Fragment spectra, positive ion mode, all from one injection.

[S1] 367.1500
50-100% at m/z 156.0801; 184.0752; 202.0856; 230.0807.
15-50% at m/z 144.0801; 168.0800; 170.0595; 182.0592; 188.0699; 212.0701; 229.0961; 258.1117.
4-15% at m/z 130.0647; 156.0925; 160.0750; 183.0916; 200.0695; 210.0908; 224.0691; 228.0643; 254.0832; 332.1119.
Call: Losses from the precursor: H2O + NH3 to 332.1119. Tentative formulas, best first: C17H23N2O7+ (score 0.66, explains 89%). If right, neutral C17H22N2O7, [M+H]+. Assuming C17H23N2O7+: peaks explained: 332.1119 C17H18NO6+, 258.1117 C15H16NO3+, 230.0807 C13H12NO3+, 229.0961 C13H13N2O2+, 224.0691 C14H10NO2+, 210.0908 C14H12NO+, 202.0856 C12H12NO2+, 200.0695 C12H10NO2+, 188.0699 C11H10NO2+, 184.0752 C12H10NO+, 183.0916 C12H11N2+, 182.0592 C12H8NO+, 170.0595 C11H8NO+, 168.0800 C12H10N+, 160.0750 C10H10NO+, 156.0801 C11H10N+, 144.0801 C10H10N+, 130.0647 C9H8N+. RT 196 s.

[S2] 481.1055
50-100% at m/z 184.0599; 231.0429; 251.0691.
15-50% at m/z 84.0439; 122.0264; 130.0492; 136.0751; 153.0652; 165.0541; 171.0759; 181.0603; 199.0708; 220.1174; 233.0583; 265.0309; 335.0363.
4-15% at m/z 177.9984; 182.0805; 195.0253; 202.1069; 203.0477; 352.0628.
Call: Likely formula C16H24N4O9S2 ([M+H]+, ion C16H25N4O9S2+). Class: Carboxylic acids and derivatives. RT 112 s.
Peaks: m/z 352.0628 C13H20O7S2+• | m/z 265.0309 C8H13N2O4S2+ | m/z 202.1069 C9H16NO4+ | m/z 199.0708 C8H11N2O4+ | m/z 184.0599 C8H10NO4+ | m/z 182.0805 C9H12NO3+ | m/z 181.0603 C8H9N2O3+ | m/z 171.0759 C7H11N2O3+ | m/z 165.0541 C9H9O3+ | m/z 153.0652 C7H9N2O2+ | m/z 136.0751 C8H10NO+ | m/z 130.0492 C5H8NO3+ | m/z 122.0264 C3H8NO2S+ | m/z 84.0439 C4H6NO+

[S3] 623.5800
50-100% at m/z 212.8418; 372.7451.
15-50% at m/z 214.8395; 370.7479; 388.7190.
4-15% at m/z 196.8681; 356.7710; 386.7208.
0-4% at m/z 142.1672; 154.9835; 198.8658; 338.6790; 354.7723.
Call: Reads as inorganic or metal-containing ion. RT 97 s.

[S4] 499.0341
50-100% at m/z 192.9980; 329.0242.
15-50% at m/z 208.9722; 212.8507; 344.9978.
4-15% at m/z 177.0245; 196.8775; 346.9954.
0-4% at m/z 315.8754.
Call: No annotation. RT 101 s.

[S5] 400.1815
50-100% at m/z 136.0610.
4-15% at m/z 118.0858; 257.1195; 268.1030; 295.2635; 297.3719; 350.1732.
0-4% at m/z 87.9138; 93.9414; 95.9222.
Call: Small ions: 136.0610 C5H6N5+, 118.0858 C5H12NO2+. Possible markers: 136.0610 (protonated adenine). RT 159 s.

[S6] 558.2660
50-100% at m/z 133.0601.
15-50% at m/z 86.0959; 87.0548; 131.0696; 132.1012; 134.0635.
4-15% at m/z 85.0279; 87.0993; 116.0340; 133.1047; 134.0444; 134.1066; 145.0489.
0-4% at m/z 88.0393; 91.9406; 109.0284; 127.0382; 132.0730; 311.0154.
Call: Small ions: 132.1012 C6H14NO2+, 131.0696 C6H11O3+, 116.0340 C4H6NO3+, 87.0548 C3H7N2O+, 86.0959 C5H12N+, 85.0279 C4H5O2+. Possible markers: 86.0959 (leucine or isoleucine immonium). Tentative formulas, best first: C25H40N3O11+ (score 0.15, explains 70%). RT 115 s.

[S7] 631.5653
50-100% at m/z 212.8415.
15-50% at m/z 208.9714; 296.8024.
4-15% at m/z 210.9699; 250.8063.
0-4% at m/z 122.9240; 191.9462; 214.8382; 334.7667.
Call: Reads as inorganic or metal-containing ion. RT 98 s.

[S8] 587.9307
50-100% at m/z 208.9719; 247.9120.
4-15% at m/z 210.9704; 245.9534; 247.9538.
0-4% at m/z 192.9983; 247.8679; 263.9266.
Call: Reads as inorganic or metal-containing ion. RT 101 s.

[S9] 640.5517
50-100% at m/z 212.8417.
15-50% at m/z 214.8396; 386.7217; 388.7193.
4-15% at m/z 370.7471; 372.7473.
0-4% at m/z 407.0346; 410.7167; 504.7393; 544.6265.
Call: Reads as inorganic or metal-containing ion. RT 98 s.

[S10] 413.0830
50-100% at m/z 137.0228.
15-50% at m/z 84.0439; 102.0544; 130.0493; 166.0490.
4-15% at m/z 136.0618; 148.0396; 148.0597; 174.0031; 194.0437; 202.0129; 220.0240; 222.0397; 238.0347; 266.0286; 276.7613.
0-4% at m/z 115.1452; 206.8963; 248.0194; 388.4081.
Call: Small ions: 148.0597 C5H10NO4+, 130.0493 C5H8NO3+, 102.0544 C4H8NO2+, 84.0439 C4H6NO+. Possible markers: 84.0439 (glutamate or glutamine fragment). RT 114 s.

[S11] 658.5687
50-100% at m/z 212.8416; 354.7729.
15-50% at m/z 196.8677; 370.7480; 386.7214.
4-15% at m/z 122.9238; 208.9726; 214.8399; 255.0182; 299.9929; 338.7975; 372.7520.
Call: Reads as inorganic or metal-containing ion. RT 98 s.

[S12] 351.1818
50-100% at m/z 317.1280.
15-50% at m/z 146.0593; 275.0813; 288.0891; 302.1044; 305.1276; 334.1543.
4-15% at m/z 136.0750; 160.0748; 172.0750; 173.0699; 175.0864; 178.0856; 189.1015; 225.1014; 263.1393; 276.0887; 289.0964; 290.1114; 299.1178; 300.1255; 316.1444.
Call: Ion formula probably C20H23N4O2+. Much of the strong signal is not assigned to this ion. RT 161 s.

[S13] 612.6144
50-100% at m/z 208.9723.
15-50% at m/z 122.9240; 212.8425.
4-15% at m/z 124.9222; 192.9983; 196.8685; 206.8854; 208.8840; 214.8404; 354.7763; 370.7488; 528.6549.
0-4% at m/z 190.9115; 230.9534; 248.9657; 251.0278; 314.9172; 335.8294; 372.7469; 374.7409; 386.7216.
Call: Reads as inorganic or metal-containing ion. RT 98 s.

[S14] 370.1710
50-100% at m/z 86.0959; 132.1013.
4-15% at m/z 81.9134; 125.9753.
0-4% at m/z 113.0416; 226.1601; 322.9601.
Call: Small ions: 132.1013 C6H14NO2+, 86.0959 C5H12N+. Possible markers: 86.0959 (leucine or isoleucine immonium). Tentative formulas, best first: C14H28NO10+ (score 0.43, explains 64%). RT 115 s.

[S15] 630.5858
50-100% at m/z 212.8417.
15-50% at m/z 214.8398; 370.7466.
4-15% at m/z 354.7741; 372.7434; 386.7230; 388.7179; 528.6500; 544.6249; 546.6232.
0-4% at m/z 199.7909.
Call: Reads as inorganic or metal-containing ion. RT 97 s.

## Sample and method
Organism: Sorghum bicolor
MS platform: Orbitrap Fusion
Preparation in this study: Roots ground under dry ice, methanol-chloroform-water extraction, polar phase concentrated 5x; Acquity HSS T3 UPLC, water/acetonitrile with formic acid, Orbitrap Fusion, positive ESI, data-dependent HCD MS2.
Material: root
Strain: accession PI56
Method: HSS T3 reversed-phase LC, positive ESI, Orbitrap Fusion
Project: Sorghum Root Metabolomics
Accession: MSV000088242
